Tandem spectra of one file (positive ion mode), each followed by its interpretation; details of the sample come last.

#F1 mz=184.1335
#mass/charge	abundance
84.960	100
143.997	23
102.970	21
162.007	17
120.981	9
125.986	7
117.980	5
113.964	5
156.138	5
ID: Ion formula C10H18NO2+; adduct and structure open. This ion alone may not settle the call. Some main peaks are unassigned, so the spectrum may be mixed. RT 115 s.

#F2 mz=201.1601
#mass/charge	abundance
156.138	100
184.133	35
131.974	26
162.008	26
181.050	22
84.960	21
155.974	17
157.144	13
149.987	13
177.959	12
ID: Ion formula C10H21N2O2+; adduct and structure open. Some main peaks are unassigned, so the spectrum may be mixed. RT 116 s.

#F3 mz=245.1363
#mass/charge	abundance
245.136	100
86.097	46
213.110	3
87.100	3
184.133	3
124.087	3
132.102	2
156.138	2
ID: Fragments with one fitting formula: 86.097 C5H12N+. Often a marker: 86.097 (leucine or isoleucine immonium); isomers are possible. RT 115 s.

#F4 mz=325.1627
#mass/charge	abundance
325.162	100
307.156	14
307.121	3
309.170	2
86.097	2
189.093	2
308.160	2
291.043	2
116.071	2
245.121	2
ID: Fragments with one fitting formula: 116.071 C5H10NO2+, 86.097 C5H12N+. Often a marker: 86.097 (leucine or isoleucine immonium); isomers are possible. RT 115 s.

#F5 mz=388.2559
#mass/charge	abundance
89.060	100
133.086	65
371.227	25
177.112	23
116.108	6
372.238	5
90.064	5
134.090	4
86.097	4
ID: Likely Octaethylene glycol, OCCOCCOCCOCCOCCOCCOCCOCCO (C16H34O9, [M+NH4]+). Class: Organooxygen compounds. RT 115 s.
Chance of each structure for C16H34O9 [M+NH4]+: 90% Octaethylene glycol, OCCOCCOCCOCCOCCOCCOCCOCCO; 10% other
Assigned peaks: 89.060: C4H9O2+ (*CCOCCO); 133.086: C6H13O3+ (*CCOCCOCCO); 177.112: C8H17O4+ (*CCOCCOCCOCCO); 371.227: C16H35O9+

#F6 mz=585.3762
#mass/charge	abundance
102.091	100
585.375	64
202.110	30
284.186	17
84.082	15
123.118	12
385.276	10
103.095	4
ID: Ion formula probably C30H53N2O9+. RT 114 s.
Chance of each structure for C30H52N2O9 [M+H]+: 10% CC1(C)CC(OC(=O)CCC(=O)OC2CC(C)(C)N(CCOC(=O)CCC(=O)O)C(C)(C)C2)CC(C)(C)N1CCO (in silico); 90% other
Assigned peaks: 84.082: C5H10N+; 102.091: C5H12NO+; 202.110: C12H14N2O+•; 284.186: C15H26NO4+; 585.375: precursor

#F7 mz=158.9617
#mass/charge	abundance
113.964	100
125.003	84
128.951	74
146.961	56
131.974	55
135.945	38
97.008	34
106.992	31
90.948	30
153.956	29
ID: Likely inorganic or metal-containing ion. RT 116 s.

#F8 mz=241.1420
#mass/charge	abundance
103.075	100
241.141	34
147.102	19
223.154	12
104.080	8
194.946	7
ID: Ion formula probably C13H21O4+. This spectrum alone may not be enough to confirm it. RT 114 s.
Assigned peaks: 103.075: C5H11O2+; 147.102: C7H15O3+; 241.141: precursor

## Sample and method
Species: Zea mays
Mass spectrometer: Q-Exactive
Preparation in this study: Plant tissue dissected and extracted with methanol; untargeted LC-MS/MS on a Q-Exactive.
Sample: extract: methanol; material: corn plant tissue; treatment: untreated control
Study: Corn-Bacillus Interaction V
MassIVE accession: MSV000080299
